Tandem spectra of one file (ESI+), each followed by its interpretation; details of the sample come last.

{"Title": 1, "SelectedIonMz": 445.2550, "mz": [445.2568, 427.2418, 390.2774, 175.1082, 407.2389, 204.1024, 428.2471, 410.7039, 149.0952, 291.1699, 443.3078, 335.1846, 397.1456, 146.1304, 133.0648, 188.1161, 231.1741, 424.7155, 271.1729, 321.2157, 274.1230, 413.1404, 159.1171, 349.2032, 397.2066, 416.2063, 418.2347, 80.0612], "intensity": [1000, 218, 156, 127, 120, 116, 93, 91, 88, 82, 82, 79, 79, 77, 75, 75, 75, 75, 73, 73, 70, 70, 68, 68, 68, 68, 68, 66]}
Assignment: Ion formula probably C24H38NaO6+. Eluted at 5.5 min.

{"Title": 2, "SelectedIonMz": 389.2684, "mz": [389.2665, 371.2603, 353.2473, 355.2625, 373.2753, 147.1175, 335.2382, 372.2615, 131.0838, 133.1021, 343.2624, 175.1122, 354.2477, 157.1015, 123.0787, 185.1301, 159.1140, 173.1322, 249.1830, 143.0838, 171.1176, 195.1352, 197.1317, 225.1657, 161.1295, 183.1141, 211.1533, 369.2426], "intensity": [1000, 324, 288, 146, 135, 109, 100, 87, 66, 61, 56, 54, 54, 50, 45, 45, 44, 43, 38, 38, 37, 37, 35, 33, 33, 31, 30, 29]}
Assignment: The ion is C24H37O4+. This scan alone may not settle the call. Eluted at 5.5 min.

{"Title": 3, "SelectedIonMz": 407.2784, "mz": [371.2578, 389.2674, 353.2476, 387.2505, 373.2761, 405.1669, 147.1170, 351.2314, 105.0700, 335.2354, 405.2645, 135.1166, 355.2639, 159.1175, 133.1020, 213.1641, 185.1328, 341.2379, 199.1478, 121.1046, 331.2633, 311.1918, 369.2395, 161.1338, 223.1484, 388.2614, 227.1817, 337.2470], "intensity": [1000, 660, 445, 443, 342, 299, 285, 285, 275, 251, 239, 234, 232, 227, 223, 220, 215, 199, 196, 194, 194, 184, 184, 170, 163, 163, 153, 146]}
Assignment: Likely 7-Ketodeoxycholic acid, CC(CCC(=O)O)C1CCC2C3C(=O)CC4CC(O)CCC4(C)C3CC(O)C12C or a close isomer (C24H38O5, [M+H]+). Eluted at 5.5 min.

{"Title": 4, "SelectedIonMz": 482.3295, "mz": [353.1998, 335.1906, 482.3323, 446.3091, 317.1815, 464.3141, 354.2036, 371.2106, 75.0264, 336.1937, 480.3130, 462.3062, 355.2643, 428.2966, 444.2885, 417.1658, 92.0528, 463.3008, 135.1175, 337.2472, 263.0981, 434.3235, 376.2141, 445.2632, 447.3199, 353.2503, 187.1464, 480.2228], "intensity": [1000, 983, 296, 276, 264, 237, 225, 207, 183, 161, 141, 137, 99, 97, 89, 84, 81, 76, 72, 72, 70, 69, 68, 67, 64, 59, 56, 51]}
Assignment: Tentatively CSCCNC(=O)CCC(C)C1CCC2C3C(O)CC4CC(O)CCC4(C)C3CC(O)C12C or a related isomer (C27H47NO4S, [M+H]+). Class: Steroids and steroid derivatives. This scan alone may not settle the call. (p = 0.52). Eluted at 5.5 min.
Peak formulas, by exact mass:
  75.0264 C3H7S+
  92.0528 C3H10NS+
  335.1906 C19H29NO2S+•
  353.1998 C19H31NO3S+•
  353.2503 C21H37O2S+
  371.2106 C19H33NO4S+•
  428.2966 C27H42NOS+ (loss of 3 H2O)
  482.3323 precursor
Possible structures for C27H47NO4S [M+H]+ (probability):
  CSCCNC(=O)CCC(C)C1CCC2C3C(O)CC4CC(O)CCC4(C)C3CC(O)C12C: 0.37
  CSCCNC(=O)CCC(C)C1CCC2C3C(O)C(O)C4CC(O)CCC4(C)C3CCC12C: 0.11
  other: 0.52

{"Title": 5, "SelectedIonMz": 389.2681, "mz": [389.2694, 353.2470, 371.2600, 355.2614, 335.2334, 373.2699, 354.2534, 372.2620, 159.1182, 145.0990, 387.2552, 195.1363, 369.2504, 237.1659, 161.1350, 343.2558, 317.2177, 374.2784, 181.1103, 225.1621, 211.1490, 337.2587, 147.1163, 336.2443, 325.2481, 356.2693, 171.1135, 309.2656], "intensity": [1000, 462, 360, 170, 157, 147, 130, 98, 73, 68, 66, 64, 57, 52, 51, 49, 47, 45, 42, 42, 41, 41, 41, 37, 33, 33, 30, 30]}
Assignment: The ion is C24H37O4+. This scan alone may not settle the call. Eluted at 5.5 min.

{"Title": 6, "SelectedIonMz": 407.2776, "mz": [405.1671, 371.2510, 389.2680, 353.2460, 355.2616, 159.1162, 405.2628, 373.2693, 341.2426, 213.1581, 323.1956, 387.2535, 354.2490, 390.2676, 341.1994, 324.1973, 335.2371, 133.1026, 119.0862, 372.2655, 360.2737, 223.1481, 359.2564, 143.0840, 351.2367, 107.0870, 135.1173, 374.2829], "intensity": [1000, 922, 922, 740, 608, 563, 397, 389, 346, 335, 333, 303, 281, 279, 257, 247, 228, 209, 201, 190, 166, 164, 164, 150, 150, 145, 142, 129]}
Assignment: Ion formula probably C24H39O5+. Eluted at 5.5 min.

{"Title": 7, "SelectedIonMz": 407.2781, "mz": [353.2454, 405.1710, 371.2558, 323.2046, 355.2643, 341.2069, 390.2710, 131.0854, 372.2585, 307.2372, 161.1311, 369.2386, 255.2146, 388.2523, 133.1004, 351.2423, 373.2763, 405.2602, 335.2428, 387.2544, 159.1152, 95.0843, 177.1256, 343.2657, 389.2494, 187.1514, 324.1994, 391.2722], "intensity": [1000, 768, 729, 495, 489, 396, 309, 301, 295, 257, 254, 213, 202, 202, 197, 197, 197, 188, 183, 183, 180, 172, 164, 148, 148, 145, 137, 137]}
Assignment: Ion C24H39O5+, likely [M+H]+ of C24H38O5; structure open. Eluted at 5.5 min.

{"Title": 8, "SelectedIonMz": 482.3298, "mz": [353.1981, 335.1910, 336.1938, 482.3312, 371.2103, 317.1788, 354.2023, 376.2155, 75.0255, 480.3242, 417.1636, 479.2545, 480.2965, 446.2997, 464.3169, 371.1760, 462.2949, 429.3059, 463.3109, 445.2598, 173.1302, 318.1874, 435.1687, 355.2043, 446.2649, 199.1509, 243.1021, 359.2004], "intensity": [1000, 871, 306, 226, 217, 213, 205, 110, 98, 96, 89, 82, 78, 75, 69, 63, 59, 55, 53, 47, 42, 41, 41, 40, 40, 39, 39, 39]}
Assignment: The ion is C27H48NO4S+. This scan alone may not settle the call. Much of the strong signal is not assigned to this ion. Eluted at 5.5 min.

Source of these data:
Source: Mus musculus
Mass spectrometer: maXis
Preparation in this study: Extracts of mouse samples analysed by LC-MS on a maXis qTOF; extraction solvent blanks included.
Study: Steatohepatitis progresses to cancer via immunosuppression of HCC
